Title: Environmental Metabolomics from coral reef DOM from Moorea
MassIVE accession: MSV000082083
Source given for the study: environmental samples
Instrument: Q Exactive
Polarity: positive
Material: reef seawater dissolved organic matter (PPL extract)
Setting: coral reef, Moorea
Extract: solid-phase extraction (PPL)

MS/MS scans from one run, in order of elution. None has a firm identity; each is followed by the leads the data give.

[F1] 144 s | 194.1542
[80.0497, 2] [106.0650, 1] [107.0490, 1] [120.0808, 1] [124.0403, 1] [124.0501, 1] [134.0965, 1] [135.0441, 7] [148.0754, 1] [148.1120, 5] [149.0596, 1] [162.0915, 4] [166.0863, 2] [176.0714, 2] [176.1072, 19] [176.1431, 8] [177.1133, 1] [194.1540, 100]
By mass alone: 148.1120 C10H14N+, 134.0965 C9H12N+, 80.0497 C5H6N+. No confident formula. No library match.

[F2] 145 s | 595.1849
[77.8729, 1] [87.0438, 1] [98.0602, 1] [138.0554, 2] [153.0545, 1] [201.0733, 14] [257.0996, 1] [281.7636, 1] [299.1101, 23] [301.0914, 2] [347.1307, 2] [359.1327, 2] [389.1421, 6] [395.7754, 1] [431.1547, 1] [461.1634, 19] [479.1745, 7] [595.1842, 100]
By mass alone: 153.0545 C8H9O3+, 138.0554 C7H8NO2+. No confident formula. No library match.

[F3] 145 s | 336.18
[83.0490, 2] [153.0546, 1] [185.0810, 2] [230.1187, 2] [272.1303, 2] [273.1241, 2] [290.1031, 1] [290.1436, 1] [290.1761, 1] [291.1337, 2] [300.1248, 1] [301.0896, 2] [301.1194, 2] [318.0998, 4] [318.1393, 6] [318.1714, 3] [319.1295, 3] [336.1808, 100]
By mass alone: 153.0546 C8H9O3+, 83.0490 C5H7O+. No confident formula. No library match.

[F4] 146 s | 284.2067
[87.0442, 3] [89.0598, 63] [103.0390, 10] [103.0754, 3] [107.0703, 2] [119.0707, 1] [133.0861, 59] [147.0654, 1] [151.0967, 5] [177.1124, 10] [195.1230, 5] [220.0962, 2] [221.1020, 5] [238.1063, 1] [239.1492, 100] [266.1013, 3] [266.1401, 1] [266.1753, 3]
No confident formula. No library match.

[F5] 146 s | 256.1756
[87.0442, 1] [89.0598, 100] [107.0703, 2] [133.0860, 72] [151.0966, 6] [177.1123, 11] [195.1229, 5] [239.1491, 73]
By mass alone: 151.0966 C6H15O4+. No confident formula. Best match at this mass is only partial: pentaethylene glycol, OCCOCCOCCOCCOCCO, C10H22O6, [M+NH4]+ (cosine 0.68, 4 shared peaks).

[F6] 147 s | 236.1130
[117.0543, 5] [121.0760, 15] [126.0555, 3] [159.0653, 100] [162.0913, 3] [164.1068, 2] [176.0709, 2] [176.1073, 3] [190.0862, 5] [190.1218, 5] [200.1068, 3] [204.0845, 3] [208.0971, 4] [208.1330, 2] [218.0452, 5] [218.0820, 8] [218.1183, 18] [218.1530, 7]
By mass alone: 159.0653 C7H11O4+, 121.0760 C7H9N2+. No confident formula. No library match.

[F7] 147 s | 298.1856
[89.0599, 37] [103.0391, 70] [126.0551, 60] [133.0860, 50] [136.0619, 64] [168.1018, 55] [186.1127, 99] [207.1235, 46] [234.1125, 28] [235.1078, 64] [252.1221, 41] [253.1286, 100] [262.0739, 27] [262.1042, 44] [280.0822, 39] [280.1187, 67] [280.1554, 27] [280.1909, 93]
By mass alone: 136.0619 C5H6N5+, 133.0860 C6H13O3+, 126.0551 C6H8NO2+, 89.0599 C4H9O2+. No confident formula. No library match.

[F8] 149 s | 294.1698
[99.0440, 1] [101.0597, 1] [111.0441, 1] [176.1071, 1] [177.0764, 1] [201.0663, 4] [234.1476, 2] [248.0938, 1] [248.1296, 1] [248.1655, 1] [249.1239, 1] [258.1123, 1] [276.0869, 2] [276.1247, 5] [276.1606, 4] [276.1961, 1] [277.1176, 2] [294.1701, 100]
By mass alone: 111.0441 C6H7O2+, 101.0597 C5H9O2+, 99.0440 C5H7O2+. No confident formula. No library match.

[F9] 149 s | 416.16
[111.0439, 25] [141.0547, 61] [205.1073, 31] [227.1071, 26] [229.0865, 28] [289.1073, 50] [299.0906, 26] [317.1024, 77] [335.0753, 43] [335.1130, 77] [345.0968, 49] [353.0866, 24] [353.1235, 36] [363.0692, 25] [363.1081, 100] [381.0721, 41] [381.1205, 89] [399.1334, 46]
By mass alone: 141.0547 C7H9O3+, 111.0439 C6H7O2+. No confident formula. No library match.

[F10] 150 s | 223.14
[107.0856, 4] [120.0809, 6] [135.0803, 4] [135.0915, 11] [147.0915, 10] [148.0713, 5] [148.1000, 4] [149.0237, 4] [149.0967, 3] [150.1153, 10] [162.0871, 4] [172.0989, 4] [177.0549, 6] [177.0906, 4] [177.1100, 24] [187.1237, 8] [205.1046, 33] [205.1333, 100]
No confident formula. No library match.

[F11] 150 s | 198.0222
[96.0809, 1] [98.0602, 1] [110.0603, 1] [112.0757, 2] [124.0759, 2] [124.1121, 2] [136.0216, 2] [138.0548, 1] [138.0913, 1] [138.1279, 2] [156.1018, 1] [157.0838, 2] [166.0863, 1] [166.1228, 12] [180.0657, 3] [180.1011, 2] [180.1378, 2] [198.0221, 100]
By mass alone: 138.0548 C7H8NO2+, 110.0603 C6H8NO+. No confident formula. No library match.

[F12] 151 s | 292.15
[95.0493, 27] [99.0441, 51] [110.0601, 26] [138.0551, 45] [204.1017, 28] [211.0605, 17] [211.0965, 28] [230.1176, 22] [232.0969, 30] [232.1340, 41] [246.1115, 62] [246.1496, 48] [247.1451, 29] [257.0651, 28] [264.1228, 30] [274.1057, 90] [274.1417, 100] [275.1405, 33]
By mass alone: 110.0601 C6H8NO+, 99.0441 C5H7O2+, 95.0493 C6H7O+. No confident formula. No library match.

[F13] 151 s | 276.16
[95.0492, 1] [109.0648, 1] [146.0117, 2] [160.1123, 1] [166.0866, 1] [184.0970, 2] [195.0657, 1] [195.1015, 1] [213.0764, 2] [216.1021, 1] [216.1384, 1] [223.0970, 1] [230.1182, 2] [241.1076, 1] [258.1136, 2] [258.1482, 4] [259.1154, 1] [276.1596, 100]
By mass alone: 166.0866 C9H12NO2+, 160.1123 C11H14N+, 109.0648 C7H9O+, 95.0492 C6H7O+. No confident formula. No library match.

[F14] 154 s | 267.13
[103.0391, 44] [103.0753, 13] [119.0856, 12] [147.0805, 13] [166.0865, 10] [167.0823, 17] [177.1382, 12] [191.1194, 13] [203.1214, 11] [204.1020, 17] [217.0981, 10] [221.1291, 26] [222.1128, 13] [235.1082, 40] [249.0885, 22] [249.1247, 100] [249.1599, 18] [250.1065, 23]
By mass alone: 103.0753 C5H11O2+, 103.0391 C4H7O3+. No confident formula. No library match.

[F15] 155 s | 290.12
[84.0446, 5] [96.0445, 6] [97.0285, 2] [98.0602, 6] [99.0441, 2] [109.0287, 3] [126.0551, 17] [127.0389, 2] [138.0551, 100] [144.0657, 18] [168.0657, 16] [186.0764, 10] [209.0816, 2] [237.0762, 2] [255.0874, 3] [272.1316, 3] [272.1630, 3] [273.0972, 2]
By mass alone: 138.0551 C7H8NO2+, 126.0551 C6H8NO2+, 98.0602 C5H8NO+, 96.0445 C5H6NO+. No confident formula. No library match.

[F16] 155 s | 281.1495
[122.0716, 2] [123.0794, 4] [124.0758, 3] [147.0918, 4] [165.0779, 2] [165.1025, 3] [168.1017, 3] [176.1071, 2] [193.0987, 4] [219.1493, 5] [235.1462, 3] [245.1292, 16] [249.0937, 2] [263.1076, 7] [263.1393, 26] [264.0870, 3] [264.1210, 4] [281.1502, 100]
By mass alone: 165.1025 C9H13N2O+, 147.0918 C9H11N2+, 124.0758 C7H10NO+, 122.0716 C6H8N3+. No confident formula. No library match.

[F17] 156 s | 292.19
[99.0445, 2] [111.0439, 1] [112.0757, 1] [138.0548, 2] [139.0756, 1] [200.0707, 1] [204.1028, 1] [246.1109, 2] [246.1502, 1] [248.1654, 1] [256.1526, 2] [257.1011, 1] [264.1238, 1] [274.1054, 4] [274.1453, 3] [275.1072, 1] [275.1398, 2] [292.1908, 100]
By mass alone: 139.0756 C8H11O2+, 138.0548 C7H8NO2+, 112.0757 C6H10NO+, 111.0439 C6H7O2+, 99.0445 C5H7O2+. No confident formula. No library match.

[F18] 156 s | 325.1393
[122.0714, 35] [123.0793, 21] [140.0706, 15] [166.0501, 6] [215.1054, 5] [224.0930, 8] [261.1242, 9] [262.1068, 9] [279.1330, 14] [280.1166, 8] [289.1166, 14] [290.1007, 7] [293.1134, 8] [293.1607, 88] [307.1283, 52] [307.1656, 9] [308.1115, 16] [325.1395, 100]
By mass alone: 140.0706 C7H10NO2+, 122.0714 C6H8N3+. No confident formula. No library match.

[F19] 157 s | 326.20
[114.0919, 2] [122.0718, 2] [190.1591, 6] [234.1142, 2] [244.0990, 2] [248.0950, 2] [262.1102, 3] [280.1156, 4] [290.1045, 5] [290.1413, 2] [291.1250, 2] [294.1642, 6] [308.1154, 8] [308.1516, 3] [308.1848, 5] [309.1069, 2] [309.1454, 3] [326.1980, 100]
By mass alone: 122.0718 C6H8N3+, 114.0919 C6H12NO+. No confident formula. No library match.

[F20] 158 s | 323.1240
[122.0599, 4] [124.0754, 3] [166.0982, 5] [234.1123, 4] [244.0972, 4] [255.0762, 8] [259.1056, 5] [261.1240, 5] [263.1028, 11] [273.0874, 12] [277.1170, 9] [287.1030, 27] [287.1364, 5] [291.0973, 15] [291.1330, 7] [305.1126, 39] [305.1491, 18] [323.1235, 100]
By mass alone: 124.0754 C7H10NO+, 122.0599 C7H8NO+. No confident formula. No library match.

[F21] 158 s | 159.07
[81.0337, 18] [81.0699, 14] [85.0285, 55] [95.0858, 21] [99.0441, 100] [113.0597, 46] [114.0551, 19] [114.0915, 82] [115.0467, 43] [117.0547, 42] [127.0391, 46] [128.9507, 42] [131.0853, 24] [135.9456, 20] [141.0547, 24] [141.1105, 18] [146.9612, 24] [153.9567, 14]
Likely inorganic or metal-containing ion. This scan alone may not settle the call. Confidence 0.78.

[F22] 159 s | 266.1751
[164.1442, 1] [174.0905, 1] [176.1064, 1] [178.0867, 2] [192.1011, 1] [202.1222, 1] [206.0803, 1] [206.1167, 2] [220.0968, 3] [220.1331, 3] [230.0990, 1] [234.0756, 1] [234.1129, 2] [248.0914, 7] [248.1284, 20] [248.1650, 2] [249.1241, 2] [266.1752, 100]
No confident formula. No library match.

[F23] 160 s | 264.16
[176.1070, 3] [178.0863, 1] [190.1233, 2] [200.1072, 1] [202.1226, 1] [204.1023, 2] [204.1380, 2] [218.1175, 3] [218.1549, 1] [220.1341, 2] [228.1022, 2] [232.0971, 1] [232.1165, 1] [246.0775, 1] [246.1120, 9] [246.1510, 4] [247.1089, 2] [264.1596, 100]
No confident formula. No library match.

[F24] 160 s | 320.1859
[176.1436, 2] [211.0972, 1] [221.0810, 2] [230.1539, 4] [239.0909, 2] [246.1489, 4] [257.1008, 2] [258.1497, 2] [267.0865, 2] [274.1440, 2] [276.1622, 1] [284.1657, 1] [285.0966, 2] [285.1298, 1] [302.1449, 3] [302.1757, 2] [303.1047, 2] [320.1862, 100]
No confident formula. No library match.

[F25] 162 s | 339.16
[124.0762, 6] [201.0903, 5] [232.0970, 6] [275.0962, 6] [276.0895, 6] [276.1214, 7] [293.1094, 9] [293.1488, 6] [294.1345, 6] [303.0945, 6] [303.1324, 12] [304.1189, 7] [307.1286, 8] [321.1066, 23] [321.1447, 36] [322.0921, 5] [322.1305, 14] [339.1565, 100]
Likely calcium adduct ion: CaC15H27N2O4+. Confidence 0.58.
